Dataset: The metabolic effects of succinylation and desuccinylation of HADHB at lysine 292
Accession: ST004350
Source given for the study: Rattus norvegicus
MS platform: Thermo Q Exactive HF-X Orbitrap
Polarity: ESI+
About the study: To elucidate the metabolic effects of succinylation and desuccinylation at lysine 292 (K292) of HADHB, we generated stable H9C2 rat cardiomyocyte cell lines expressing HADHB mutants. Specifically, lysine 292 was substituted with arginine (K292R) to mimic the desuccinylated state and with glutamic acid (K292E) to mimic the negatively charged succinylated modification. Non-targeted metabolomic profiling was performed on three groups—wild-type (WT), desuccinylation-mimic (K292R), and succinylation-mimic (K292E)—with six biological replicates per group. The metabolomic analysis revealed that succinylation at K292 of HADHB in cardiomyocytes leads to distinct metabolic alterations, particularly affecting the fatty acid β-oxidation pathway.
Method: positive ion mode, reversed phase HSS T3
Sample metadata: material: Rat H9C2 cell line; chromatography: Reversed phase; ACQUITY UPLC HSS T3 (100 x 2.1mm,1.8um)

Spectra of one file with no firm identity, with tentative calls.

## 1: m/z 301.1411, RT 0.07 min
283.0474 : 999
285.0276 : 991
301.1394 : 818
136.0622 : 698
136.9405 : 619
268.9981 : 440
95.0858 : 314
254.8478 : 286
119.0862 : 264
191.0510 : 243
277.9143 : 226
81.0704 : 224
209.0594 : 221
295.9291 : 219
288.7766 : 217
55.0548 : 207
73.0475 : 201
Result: Small ions: 136.0622 C5H6N5+, 119.0862 C9H11+, 95.0858 C7H11+, 81.0704 C6H9+, 55.0548 C4H7+. No formula scored well. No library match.

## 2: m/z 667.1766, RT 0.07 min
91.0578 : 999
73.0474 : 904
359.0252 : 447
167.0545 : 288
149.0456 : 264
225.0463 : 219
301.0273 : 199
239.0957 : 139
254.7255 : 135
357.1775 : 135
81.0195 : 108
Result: Reads as siloxane background ion.

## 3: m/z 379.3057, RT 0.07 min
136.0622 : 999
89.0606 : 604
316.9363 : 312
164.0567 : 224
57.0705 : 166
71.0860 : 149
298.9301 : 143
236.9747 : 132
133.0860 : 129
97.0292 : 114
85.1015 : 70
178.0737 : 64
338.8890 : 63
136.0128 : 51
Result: Ion formula probably C20H43O6+. Some main peaks are unassigned, so the spectrum may be mixed.

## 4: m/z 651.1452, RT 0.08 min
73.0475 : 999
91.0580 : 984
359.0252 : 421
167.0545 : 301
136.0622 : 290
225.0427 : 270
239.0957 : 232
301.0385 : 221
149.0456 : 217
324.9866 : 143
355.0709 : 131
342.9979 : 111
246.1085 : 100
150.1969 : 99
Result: Reads as siloxane background ion.

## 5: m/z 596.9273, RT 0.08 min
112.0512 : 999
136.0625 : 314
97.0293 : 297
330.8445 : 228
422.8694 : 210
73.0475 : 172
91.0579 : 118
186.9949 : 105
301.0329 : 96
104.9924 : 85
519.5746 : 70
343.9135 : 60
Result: Small ions: 136.0625 C5H6N5+, 112.0512 C4H6N3O+, 97.0293 C5H5O2+. No formula scored well. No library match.

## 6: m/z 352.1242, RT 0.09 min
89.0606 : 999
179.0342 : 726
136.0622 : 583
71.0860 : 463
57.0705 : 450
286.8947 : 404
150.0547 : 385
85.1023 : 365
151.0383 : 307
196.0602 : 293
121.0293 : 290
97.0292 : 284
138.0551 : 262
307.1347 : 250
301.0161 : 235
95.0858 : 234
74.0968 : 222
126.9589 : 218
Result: Small ions: 138.0551 C7H8NO2+, 136.0622 C5H6N5+, 97.0292 C5H5O2+, 95.0858 C7H11+, 89.0606 C4H9O2+, 74.0968 C4H12N+, 71.0860 C5H11+, 57.0705 C4H9+. No formula scored well. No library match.

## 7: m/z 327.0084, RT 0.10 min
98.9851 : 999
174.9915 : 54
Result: Ion formula probably C9H19Cl3O4P+.

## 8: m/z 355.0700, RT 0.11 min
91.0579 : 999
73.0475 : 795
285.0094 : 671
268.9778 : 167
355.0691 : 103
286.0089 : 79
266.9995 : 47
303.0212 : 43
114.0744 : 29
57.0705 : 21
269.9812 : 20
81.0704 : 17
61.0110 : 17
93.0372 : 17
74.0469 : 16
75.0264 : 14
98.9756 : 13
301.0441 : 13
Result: Reads as siloxane background ion.

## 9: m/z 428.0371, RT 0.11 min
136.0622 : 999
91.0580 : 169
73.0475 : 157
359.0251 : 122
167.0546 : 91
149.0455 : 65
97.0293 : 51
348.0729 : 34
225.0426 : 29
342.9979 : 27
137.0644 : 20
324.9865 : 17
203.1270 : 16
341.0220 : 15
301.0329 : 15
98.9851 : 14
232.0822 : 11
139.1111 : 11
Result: Likely Adenosine 5'-diphosphate, Nc1ncnc2c1ncn2C1OC(COP(=O)(O)OP(=O)(O)O)C(O)C1O or a close isomer (C10H15N5O10P2, [M+H]+). Class: Purine nucleotides.
Fragment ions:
136.0622 C5H6N5+
97.0293 C5H5O2+
Ranked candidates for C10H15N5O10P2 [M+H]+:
0.23 Adenosine 3',5'-diphosphate, Nc1ncnc2c1ncn2C1OC(COP(=O)(O)O)C(OP(=O)(O)O)C1O
0.11 Adenosine 5'-diphosphate, Nc1ncnc2c1ncn2C1OC(COP(=O)(O)OP(=O)(O)O)C(O)C1O
0.05 adenosine-2'-5'-diphosphate, Nc1ncnc2c1ncn2C1OC(COP(=O)(O)O)C(O)C1OP(=O)(O)O
0.05 Nc1ncnc2c1ncn2C1OC(COP(=O)(O)O)C(O)(P(=O)(O)O)C1O
0.56 not listed

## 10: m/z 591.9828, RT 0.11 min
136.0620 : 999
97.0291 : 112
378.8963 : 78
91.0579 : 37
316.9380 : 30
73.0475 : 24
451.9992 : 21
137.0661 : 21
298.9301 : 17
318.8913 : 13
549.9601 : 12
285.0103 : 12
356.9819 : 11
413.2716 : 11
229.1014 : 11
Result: Small ions: 136.0620 C5H6N5+, 97.0291 C5H5O2+. No formula scored well. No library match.

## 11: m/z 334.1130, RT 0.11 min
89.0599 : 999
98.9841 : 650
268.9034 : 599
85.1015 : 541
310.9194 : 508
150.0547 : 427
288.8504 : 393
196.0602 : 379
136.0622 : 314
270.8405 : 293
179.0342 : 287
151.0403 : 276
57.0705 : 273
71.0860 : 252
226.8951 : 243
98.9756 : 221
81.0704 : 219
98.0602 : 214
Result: Ion formula probably C13H20NO9+.

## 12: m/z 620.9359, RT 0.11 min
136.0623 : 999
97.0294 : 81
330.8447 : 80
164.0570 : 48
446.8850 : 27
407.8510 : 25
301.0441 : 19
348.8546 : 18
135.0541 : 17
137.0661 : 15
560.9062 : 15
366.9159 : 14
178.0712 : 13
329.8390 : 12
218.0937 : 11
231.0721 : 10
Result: Small ions: 136.0623 C5H6N5+, 97.0294 C5H5O2+. No formula scored well. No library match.

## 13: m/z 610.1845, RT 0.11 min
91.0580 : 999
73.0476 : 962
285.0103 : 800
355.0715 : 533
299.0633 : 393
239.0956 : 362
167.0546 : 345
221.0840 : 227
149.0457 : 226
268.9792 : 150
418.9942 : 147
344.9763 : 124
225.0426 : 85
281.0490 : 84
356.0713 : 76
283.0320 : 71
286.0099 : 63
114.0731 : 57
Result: Reads as siloxane background ion.

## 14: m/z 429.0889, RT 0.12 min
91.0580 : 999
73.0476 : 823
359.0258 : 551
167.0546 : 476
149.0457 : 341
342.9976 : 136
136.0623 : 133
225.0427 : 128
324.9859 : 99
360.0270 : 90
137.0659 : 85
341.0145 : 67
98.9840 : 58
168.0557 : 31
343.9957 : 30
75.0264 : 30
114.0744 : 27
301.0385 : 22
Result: Reads as siloxane background ion.

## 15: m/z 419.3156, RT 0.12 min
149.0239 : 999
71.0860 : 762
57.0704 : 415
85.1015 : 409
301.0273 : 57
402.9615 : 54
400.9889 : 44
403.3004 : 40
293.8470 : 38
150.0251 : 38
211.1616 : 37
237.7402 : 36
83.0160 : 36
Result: Formula candidates: C26H43O4+ (score 0.79, explains 63%). If right, neutral C26H42O4, [M+H]+. Assuming C26H43O4+: fragment formulas: 149.0239 C8H5O3+, 85.1015 C6H13+, 71.0860 C5H11+, 57.0704 C4H9+. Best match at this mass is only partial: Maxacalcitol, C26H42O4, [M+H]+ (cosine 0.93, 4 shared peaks).

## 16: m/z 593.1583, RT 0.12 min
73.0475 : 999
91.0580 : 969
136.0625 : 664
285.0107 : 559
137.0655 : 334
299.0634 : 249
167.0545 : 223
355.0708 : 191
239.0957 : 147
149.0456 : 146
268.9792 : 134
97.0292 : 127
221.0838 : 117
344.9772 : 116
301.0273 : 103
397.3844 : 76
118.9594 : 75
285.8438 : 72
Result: Small ions: 136.0625 C5H6N5+, 97.0292 C5H5O2+. No formula scored well. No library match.

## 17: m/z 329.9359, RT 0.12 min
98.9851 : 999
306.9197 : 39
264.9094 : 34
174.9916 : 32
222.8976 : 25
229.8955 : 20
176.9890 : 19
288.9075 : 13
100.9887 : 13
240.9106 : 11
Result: Reads as inorganic or metal-containing ion.

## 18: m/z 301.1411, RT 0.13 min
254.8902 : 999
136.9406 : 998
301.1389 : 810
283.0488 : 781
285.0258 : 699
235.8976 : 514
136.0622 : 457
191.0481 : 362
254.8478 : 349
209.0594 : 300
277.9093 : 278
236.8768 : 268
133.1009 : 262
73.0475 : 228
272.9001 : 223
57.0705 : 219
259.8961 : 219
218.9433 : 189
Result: Small ions: 136.0622 C5H6N5+, 57.0705 C4H9+. No formula scored well. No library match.

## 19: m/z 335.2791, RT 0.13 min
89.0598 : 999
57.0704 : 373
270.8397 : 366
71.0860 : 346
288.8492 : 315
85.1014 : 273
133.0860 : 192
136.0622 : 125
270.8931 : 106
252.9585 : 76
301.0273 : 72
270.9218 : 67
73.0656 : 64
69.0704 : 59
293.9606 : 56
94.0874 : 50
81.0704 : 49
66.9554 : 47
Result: [M+H]+ of C18H38O5; a weak lead is 2-[2-[2-(2-decoxyethoxy)ethoxy]ethoxy]ethanol, CCCCCCCCCCOCCOCCOCCOCCO or something close to it. Class: Organooxygen compounds.
Fragment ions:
85.1014 C6H13+
81.0704 C6H9+
73.0656 C4H9O+
71.0860 C5H11+
69.0704 C5H9+
57.0704 C4H9+
Ranked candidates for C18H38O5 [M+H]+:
0.52 2-[2-[2-(2-decoxyethoxy)ethoxy]ethoxy]ethanol, CCCCCCCCCCOCCOCCOCCOCCO
0.03 2-[2-[2-[2-(3-methylnonoxy)ethoxy]ethoxy]ethoxy]ethanol, CCCCCCC(C)CCOCCOCCOCCOCCO
0.03 2-[2-[2-[2-(8-methylnonoxy)ethoxy]ethoxy]ethoxy]ethanol, CC(C)CCCCCCCOCCOCCOCCOCCO
0.42 not listed

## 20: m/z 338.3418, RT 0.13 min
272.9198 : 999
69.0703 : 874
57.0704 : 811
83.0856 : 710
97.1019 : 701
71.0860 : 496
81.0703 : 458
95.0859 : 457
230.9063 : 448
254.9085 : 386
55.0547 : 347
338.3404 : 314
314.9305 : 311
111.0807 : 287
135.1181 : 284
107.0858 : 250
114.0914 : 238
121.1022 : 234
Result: Tentatively the lipid FA 22:1 amide (C22H43NO, [M+H]+).
Fragment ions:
338.3404 C22H44NO+ precursor
135.1181 C10H15+
121.1022 C9H13+
114.0914 C6H12NO+
111.0807 C7H11O+
107.0858 C8H11+
97.1019 C7H13+
95.0859 C7H11+
83.0856 C6H11+
81.0703 C6H9+
71.0860 C5H11+
69.0703 C5H9+
57.0704 C4H9+
55.0547 C4H7+

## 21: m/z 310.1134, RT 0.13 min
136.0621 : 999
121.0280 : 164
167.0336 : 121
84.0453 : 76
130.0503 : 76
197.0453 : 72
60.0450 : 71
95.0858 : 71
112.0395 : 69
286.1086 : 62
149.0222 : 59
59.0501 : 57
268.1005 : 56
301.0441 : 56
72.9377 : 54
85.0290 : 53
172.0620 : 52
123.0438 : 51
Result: Ion formula probably C11H20NO9+. This spectrum alone may not be enough to confirm it. Some main peaks are unassigned, so the spectrum may be mixed.

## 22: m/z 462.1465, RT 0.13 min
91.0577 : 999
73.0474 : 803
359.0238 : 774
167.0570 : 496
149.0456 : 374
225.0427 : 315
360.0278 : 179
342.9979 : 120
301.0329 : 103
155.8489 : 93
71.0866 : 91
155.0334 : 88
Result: Reads as siloxane background ion.

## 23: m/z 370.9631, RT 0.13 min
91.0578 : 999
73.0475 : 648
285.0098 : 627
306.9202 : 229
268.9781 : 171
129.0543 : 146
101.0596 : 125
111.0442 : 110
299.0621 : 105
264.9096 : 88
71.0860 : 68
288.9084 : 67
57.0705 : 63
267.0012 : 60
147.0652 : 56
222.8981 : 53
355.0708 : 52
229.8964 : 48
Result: Reads as metal adduct ion.

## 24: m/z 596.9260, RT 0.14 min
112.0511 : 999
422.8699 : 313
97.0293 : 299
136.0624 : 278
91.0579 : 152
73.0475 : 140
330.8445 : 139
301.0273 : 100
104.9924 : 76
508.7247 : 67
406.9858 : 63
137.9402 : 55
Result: Small ions: 136.0624 C5H6N5+, 112.0511 C4H6N3O+, 97.0293 C5H5O2+. No formula scored well. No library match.

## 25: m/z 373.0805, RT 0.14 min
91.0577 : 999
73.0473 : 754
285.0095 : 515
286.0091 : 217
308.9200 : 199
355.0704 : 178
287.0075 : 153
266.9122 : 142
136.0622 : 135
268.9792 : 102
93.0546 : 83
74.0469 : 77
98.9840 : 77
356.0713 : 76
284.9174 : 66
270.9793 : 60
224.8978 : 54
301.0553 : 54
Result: Reads as siloxane background ion.
